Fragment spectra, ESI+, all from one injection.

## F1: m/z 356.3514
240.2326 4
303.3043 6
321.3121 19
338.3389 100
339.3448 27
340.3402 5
Precursor loses H2O to 338.3389, H2O + NH3 to 321.3121. Tentative formulas, best first: C22H46NO2+, score 0.93. Top candidate: [M+H]+ of C22H45NO2. RT 564 s.

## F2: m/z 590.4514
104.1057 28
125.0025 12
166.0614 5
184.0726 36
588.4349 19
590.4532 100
A weak lead: LPC O-24:2, C32H64NO6P, [M+H]+. (p = 0.52). RT 590 s.

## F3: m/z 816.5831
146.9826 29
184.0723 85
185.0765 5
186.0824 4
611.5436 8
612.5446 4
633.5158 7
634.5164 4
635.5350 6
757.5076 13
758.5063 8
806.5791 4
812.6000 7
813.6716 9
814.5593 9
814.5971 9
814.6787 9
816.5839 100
Precursor loses C3H9N to 757.5076. Ion formula probably C46H84NNaO7P+. Likely class: Glycerophospholipids. A better scan would help confirm this. (p = 0.74). RT 612 s.

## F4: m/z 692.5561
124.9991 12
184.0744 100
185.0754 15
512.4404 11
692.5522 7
C38H79NO7P+; most likely C38H78NO7P as [M+H]+. No structure assigned. A better scan would help confirm this. (p = 0.78). RT 617 s.

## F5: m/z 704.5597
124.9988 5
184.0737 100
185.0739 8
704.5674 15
A weak lead: PC O-31:1, C39H78NO7P, [M+H]+. (p = 0.68). RT 627 s.

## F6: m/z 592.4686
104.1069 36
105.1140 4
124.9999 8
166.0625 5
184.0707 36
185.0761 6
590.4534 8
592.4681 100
A weak lead: LPC O-24:1, C32H66NO6P, [M+H]+. RT 636 s.

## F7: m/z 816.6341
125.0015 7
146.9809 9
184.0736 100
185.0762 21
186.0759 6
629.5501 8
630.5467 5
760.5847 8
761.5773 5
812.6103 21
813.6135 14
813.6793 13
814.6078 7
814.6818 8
Ion formula probably C45H88N2O8P+. RT 682 s.

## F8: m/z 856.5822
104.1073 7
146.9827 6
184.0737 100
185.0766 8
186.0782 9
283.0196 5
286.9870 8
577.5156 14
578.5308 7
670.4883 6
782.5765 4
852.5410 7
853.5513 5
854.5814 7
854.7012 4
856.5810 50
C50H83NO8P+; most likely C50H82NO8P as [M+H]+. No structure assigned. Likely class: Glycerophospholipids. A better scan would help confirm this. (p = 0.89). RT 733 s.

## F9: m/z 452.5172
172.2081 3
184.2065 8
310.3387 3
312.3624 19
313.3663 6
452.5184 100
Assigned ions: 312.3624 C21H46N+, 184.2065 C12H26N+. Tentatively tris-decyl(methyl)azanium, CCCCCCCCCC[N+](C)(CCCCCCCCCC)CCCCCCCCCC or a related isomer (C31H66N, [M]+). Likely class: Organonitrogen compounds. (p = 0.58). RT 747 s.
Candidates for C31H66N [M]+, with the chance of each: tris-decyl(methyl)azanium, CCCCCCCCCC[N+](C)(CCCCCCCCCC)CCCCCCCCCC, p=0.58 | decyl-dimethyl-nonadecylazanium, CCCCCCCCCCCCCCCCCCC[N+](C)(C)CCCCCCCCCC, p=0.09 | something else, p=0.33

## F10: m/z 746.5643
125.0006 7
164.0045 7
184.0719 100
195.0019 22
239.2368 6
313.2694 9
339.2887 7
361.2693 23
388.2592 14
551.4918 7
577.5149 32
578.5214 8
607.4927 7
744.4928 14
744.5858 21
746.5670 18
Fragments: 578.5214 C33H73NO4P+, 339.2887 C21H39O3+. C41H81NO8P+; most likely C41H80NO8P as [M+H]+. No structure assigned. (p = 0.73). RT 759 s.

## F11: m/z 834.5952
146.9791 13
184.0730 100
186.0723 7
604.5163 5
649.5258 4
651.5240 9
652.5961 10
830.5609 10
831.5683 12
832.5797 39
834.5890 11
Likely the lipid PC 40:6 (C48H84NO8P, [M+H]+). (p = 0.79). RT 772 s.

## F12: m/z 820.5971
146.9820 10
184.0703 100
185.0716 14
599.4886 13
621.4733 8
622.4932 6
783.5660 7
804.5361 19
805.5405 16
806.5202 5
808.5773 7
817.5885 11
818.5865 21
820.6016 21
Ion formula probably C44H87NO10P+. RT 831 s.

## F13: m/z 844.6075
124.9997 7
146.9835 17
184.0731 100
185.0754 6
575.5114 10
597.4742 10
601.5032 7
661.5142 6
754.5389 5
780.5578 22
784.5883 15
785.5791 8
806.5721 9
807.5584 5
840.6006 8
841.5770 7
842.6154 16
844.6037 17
Precursor loses C2H4O2 to 784.5883. Main product ions: 601.5032 C35H69O7+, 597.4742 C35H65O7+. Likely the lipid PC 38:3;O2 (C46H86NO10P, [M+H]+). (p = 0.73). RT 998 s.

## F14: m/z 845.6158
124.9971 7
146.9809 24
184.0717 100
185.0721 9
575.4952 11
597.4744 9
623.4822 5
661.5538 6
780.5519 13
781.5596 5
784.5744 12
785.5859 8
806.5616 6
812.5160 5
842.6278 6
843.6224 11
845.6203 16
Assigned ions: 785.5859 C48H82O6P+, 781.5596 C47H78N2O5P+. A weak lead: SM 44:8;O3, C49H85N2O7P, [M+H]+. (p = 0.52). RT 1005 s.

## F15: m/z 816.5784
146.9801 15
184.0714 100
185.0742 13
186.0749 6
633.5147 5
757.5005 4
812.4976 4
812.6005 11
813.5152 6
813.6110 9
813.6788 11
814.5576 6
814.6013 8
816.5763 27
A weak lead: PC 36:3;O2, C44H82NO10P, [M+H]+. (p = 0.56). RT 1006 s.

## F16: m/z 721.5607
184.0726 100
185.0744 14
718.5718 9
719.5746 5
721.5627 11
Ion formula probably C39H79NO8P+. What was isolated is the M+1 isotope of that ion. (p = 0.54). RT 1007 s.

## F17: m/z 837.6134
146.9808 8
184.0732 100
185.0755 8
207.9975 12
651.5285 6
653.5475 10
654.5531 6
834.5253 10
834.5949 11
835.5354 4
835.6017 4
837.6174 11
Ion formula probably C47H86N2O8P+. Another ion of the same compound would help confirm this. (p = 0.79). RT 1021 s.

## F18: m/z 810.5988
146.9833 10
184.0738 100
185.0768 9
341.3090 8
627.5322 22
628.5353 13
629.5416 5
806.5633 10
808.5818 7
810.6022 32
C46H85NO8P+; most likely C46H84NO8P as [M+H]+. No structure assigned. Likely class: Glycerophospholipids. (p = 0.90). RT 1031 s.

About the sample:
Organism or sample type: Homo sapiens
MS platform: maXis
Preparation in this study: Tissue sections extracted with ethyl acetate:methanol:water 2:2:1 (1 ml/g), dried, analysed by LC-MS/MS on a maXis high-resolution QTOF.
Extract: ethyl acetate:methanol:water 2:2:1
Clinical group: cystic fibrosis
Material: lung tissue
Title: Cystic Fibrosis Human lung tissue
Accession: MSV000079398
